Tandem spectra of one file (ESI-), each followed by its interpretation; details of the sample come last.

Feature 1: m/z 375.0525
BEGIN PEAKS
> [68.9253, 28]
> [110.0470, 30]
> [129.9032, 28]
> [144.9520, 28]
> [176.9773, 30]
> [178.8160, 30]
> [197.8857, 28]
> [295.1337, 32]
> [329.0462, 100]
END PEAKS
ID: Reads as inorganic or metal-containing ion. (p = 0.65). Elutes at 3.8 min. CE 30.

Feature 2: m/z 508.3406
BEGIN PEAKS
> [128.0576, 9]
> [224.0690, 11] = C7H15NO5P-
> [265.9732, 10]
> [269.2711, 9]
> [283.2642, 100] = C18H35O2-
> [302.8329, 12]
> [412.0190, 10]
> [489.7641, 10]
END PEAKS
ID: Best ion formula, uncertain: C25H51NO7P-. Class: Glycerophospholipids. (p = 0.87). Elutes at 3.8 min. CE 30.

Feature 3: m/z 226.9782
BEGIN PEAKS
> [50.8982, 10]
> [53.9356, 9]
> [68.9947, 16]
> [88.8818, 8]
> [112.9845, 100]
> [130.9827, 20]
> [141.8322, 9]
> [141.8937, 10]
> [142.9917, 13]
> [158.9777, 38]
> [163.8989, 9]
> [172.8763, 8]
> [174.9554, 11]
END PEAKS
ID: Reads as inorganic or metal-containing ion. (p = 0.80). Elutes at 3.9 min. CE 30.

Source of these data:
Instrument: Thermo Q Exactive HF-X Orbitrap
Sample: run type: pooled QC; method: data-dependent MS2, negative mode; material: Hep3B Cells; chromatography: Reversed phase; Thermo Accucore C30 (150 x 2.1mm,2.6um)
Title: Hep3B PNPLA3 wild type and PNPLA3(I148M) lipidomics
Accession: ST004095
